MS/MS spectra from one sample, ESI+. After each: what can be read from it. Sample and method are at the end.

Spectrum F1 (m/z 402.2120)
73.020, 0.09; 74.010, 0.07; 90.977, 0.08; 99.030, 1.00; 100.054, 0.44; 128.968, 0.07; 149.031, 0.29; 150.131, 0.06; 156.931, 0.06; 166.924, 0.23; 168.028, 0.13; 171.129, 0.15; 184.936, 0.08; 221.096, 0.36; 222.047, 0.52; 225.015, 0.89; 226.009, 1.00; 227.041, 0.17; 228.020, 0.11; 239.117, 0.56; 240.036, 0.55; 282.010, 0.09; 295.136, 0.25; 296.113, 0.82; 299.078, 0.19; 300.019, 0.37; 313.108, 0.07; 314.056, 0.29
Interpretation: Reads as siloxane background ion. A better scan would help confirm this. Confidence 0.93. RT = 41.7 min

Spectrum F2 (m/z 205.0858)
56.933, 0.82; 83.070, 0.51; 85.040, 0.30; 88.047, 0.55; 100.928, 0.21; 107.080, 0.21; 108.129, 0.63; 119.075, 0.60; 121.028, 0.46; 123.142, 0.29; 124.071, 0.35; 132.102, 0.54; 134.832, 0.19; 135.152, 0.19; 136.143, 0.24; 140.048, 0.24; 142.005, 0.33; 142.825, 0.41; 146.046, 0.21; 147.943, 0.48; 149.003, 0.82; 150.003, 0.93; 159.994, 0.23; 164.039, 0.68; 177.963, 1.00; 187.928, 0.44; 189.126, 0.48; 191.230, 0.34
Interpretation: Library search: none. No formula scored well. RT = 41.7 min

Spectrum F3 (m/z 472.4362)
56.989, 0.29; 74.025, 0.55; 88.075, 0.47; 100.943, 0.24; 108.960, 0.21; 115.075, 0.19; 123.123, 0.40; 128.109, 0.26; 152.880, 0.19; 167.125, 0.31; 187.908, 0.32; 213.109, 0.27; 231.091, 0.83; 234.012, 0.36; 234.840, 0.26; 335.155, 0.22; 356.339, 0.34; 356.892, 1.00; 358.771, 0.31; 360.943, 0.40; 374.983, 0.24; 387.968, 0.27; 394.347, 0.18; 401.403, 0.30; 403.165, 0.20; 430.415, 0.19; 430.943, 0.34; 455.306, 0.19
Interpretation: Best ion formula, uncertain: C28H58NO4+. This ion alone may not settle the call. Much of the strong signal is not assigned to this ion. RT = 41.7 min

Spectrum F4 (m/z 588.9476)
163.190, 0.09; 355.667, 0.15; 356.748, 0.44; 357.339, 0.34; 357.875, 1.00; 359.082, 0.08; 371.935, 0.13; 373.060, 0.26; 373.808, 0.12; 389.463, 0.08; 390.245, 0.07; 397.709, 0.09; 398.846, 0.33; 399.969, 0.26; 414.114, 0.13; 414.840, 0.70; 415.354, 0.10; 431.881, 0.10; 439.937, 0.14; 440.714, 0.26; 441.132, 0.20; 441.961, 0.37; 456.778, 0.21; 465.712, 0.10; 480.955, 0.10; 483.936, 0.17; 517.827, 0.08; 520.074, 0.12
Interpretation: Reads as inorganic or metal-containing ion. Confidence 0.65. RT = 41.7 min

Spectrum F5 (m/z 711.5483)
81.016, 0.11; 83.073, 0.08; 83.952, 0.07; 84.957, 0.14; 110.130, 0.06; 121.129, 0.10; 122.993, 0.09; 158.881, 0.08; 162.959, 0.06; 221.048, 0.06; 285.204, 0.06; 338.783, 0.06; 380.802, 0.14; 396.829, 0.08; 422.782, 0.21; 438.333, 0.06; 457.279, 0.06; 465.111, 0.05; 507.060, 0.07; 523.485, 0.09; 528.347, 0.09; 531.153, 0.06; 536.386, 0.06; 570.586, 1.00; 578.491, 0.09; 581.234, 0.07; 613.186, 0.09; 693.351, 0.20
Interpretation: Best ion formula, uncertain: C47H76KO2+. This ion alone may not settle the call. Much of the strong signal is not assigned to this ion. RT = 41.7 min

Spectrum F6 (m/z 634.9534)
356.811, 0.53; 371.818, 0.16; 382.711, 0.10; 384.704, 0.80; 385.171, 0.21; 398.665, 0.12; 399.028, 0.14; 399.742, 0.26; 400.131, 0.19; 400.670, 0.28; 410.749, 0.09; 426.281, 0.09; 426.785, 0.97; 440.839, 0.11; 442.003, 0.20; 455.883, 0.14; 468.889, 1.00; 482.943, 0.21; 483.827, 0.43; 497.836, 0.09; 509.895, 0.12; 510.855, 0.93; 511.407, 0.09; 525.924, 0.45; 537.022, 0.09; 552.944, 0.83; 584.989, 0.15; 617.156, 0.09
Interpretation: Reads as inorganic or metal-containing ion. Confidence 0.65. RT = 41.7 min

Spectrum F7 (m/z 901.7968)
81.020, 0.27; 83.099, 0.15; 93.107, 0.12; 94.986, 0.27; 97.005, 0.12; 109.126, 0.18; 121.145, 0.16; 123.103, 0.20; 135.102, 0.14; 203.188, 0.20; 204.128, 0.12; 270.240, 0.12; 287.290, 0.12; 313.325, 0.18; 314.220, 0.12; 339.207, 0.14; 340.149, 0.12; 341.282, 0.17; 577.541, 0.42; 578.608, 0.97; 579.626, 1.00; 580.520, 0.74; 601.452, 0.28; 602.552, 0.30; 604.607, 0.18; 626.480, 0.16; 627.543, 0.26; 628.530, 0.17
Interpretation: Best ion formula, uncertain: C56H105N2O6+. This ion alone may not settle the call. RT = 41.7 min

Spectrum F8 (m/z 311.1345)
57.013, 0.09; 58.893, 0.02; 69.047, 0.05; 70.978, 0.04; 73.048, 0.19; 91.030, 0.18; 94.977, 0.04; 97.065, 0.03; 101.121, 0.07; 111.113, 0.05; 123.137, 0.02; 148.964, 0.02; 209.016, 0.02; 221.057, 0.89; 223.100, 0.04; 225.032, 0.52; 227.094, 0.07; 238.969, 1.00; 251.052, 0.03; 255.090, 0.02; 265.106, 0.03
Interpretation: Reads as siloxane background ion. A better scan would help confirm this. Confidence 0.93. RT = 41.7 min

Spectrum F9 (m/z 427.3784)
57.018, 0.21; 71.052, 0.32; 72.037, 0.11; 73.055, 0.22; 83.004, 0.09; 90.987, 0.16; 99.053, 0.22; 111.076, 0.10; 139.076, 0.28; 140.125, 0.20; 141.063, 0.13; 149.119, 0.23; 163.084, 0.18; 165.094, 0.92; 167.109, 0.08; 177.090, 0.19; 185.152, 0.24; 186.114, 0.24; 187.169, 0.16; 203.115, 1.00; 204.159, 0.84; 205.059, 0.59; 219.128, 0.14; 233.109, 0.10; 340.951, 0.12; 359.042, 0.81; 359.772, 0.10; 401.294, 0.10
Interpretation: Ion formula C26H51O4+; adduct and structure open. A better scan would help confirm this. Much of the strong signal is not assigned to this ion. RT = 41.7 min

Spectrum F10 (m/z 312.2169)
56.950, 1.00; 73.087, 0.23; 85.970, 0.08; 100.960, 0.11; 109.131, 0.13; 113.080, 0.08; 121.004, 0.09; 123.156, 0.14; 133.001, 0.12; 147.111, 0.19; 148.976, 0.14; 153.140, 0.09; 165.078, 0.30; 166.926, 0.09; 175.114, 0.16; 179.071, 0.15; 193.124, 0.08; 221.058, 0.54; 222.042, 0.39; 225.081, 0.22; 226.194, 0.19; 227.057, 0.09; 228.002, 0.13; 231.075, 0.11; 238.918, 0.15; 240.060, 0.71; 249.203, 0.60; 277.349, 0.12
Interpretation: Best ion formula, uncertain: C17H30NO4+. Much of the strong signal is not assigned to this ion. RT = 41.7 min

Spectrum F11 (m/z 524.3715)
56.957, 0.10; 68.997, 0.04; 71.048, 0.17 C4H7O+; 81.027, 0.04; 82.033, 0.05; 86.111, 0.05; 88.097, 0.07; 95.109, 0.13; 96.103, 0.04; 97.017, 0.11; 109.020, 0.09; 111.081, 0.08 C7H11O+; 174.884, 0.06; 184.111, 1.00 C13H14N+; 202.240, 0.04; 207.210, 0.03; 281.020, 0.04; 338.200, 0.05; 340.870, 0.04; 359.152, 0.04; 361.006, 0.06; 365.205, 0.04; 404.320, 0.10; 419.221, 0.03; 428.784, 0.05; 464.342, 0.31; 506.389, 0.10; 507.598, 0.05
Interpretation: Best ion formula, uncertain: C26H55NO7P+. Confidence 0.66. RT = 41.7 min

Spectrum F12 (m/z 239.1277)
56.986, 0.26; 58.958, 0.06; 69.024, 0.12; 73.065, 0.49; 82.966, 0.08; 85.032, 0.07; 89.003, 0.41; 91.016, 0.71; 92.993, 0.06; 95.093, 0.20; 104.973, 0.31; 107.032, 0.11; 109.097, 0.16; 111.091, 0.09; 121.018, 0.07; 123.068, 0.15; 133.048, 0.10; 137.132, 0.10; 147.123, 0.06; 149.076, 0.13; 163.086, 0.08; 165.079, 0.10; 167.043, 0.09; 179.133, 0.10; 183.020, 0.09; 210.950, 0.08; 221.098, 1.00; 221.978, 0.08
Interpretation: Best ion formula, uncertain: C13H19O4+. This ion alone may not settle the call. RT = 41.7 min

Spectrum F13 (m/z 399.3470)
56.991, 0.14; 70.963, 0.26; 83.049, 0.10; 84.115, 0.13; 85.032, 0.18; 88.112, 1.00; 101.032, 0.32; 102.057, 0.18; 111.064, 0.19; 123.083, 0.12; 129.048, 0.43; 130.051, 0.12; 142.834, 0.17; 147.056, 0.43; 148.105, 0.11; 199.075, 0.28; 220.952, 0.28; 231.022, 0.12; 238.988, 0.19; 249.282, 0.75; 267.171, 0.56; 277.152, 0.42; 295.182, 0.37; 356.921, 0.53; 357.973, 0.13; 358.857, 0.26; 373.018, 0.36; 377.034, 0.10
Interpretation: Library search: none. No formula scored well. RT = 41.7 min

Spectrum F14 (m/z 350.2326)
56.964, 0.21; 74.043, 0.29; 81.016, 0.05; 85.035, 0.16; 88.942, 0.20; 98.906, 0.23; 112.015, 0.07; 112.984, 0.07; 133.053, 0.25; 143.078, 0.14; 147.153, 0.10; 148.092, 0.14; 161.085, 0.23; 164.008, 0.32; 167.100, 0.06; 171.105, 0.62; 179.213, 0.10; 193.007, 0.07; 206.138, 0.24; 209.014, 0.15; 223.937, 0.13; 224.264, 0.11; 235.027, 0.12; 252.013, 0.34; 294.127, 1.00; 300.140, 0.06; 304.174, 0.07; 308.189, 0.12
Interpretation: Best ion formula, uncertain: C20H32NO4+. Much of the strong signal is not assigned to this ion. RT = 41.7 min

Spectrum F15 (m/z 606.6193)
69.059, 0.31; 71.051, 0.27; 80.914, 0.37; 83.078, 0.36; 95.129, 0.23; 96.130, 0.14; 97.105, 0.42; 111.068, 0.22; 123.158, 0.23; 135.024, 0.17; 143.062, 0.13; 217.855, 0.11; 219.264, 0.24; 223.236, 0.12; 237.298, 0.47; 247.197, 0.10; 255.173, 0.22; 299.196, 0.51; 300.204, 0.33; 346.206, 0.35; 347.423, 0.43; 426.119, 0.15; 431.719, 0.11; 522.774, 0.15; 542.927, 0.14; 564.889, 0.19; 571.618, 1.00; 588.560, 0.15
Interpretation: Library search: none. No formula scored well. RT = 41.7 min

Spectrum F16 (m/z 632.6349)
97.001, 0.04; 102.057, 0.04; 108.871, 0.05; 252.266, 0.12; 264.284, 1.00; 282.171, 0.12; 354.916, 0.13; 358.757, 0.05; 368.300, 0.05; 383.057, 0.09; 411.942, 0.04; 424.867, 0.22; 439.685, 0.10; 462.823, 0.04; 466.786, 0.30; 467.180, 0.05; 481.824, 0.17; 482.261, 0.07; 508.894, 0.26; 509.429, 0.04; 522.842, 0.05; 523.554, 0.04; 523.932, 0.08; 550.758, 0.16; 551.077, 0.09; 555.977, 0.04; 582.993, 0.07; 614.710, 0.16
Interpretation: Best ion formula, uncertain: C42H82NO2+. A better scan would help confirm this. Much of the strong signal is not assigned to this ion. RT = 41.7 min

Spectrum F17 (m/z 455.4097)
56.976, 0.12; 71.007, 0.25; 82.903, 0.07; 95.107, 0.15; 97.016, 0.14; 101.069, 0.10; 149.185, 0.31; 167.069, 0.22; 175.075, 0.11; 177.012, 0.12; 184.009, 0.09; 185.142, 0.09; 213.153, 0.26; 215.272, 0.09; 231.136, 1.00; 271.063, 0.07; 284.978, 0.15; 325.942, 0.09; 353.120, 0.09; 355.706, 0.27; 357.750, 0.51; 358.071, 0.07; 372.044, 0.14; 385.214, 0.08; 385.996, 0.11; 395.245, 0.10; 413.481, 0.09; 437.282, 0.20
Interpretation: Best ion formula, uncertain: C28H55O4+. RT = 41.7 min

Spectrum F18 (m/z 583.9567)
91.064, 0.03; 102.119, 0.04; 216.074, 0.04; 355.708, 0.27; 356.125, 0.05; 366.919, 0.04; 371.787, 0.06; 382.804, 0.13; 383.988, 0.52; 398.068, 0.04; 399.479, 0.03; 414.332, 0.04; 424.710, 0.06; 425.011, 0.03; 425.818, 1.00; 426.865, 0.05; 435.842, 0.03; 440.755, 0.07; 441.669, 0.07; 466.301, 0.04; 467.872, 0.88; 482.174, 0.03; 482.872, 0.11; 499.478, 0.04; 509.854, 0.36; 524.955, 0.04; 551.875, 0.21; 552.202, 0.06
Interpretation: Reads as inorganic or metal-containing ion. Confidence 0.65. RT = 41.7 min

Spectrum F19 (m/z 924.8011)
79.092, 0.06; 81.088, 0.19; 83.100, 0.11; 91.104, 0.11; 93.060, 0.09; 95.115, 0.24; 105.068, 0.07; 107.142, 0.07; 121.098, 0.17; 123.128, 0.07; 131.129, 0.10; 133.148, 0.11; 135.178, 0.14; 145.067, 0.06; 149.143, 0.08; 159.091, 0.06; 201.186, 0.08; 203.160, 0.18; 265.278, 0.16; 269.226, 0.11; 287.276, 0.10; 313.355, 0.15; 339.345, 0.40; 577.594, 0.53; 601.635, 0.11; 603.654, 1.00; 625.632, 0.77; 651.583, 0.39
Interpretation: Best ion formula, uncertain: C59H106NO6+. RT = 41.7 min

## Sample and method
Organism or sample type: Homo sapiens
MS platform: Orbitrap Eclipse
Material: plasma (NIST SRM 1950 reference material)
Method: MS/MS in quadrupole linear ion trap
Dataset: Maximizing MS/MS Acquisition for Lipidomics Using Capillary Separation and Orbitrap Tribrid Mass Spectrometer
